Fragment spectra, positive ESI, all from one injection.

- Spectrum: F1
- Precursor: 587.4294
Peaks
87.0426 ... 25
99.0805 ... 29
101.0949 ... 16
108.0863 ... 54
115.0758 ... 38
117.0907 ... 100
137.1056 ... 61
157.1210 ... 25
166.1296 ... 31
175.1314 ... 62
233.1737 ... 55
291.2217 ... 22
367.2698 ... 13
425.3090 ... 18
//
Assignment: Fragments with one fitting formula: 115.0758 C6H11O2+. Formula: undetermined. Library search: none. Elutes at 540 s.

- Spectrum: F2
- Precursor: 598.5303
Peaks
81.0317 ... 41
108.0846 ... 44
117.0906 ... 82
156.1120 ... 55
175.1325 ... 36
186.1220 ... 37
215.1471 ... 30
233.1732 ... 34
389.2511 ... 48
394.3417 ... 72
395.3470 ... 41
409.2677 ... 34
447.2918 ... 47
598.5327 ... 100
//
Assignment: Formula: undetermined. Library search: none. Elutes at 540 s.

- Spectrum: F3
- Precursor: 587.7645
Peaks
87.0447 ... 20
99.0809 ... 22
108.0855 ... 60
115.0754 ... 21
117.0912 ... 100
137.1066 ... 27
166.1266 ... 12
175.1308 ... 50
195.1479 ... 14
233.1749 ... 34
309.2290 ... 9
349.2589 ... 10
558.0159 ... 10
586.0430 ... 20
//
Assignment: Fragments with one fitting formula: 137.1066 C8H13N2+, 117.0912 C6H13O2+, 99.0809 C6H11O+, 87.0447 C4H7O2+. Formula: undetermined. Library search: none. Elutes at 541 s.

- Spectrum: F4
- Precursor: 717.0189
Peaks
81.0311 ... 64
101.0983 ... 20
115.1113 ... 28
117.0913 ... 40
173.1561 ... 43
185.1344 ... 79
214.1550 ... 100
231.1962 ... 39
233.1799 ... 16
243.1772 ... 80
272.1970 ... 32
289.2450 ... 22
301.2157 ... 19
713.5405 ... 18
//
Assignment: Fragments with one fitting formula: 117.0913 C6H13O2+. Formula: undetermined. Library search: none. Elutes at 546 s.

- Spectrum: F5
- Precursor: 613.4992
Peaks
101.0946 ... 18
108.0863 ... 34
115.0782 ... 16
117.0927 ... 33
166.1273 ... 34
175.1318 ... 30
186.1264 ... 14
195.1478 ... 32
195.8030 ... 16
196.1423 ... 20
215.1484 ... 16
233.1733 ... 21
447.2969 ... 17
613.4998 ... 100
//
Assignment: Formula: undetermined. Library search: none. Elutes at 554 s.

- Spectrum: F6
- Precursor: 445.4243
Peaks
85.1014 ... 100 C6H13+
99.1164 ... 58 C7H15+
113.1314 ... 23 C8H17+
117.0911 ... 40 C6H13O2+
127.1482 ... 19 C9H19+
141.1635 ... 14 C10H21+
169.1946 ... 17 C12H25+
183.2116 ... 21 C13H27+
197.2285 ... 28
253.2877 ... 36 C18H37+
269.2878 ... 15
311.3332 ... 27
443.3322 ... 99
445.4217 ... 14 C27H57O4+ (precursor)
//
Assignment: Ion formula probably C27H57O4+. Likely class: Organooxygen compounds. Estimated probability 0.73. Elutes at 555 s.
Structure candidates for C27H56O4 [M+H]+, most likely first: 1-[1-(1-octadecoxypropan-2-yloxy)propan-2-yloxy]propan-2-ol, CCCCCCCCCCCCCCCCCCOCC(C)OCC(C)OCC(C)O, p=43%; 2-[2-(2-octadecoxypropoxy)propoxy]propan-1-ol, CCCCCCCCCCCCCCCCCCOC(C)COC(C)COC(C)CO, p=11%; something else, p=46%

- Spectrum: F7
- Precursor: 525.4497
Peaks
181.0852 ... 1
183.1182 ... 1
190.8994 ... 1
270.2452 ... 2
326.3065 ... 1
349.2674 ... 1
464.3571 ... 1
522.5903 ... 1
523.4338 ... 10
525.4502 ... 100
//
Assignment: Composition C30H62NaO5+; not identified further. Another ion of the same compound would help confirm this. Elutes at 563 s.

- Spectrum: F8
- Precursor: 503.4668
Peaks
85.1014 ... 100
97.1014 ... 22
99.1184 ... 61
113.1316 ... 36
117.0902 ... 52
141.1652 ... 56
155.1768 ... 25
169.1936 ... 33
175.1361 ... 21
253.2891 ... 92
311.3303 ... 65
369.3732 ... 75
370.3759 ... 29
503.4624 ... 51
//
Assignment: Fragments with one fitting formula: 113.1316 C8H17+, 97.1014 C7H13+, 85.1014 C6H13+. Ranked ion formulas (unconfirmed): C30H63O5+ (53% of fragment height). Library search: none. Elutes at 564 s.
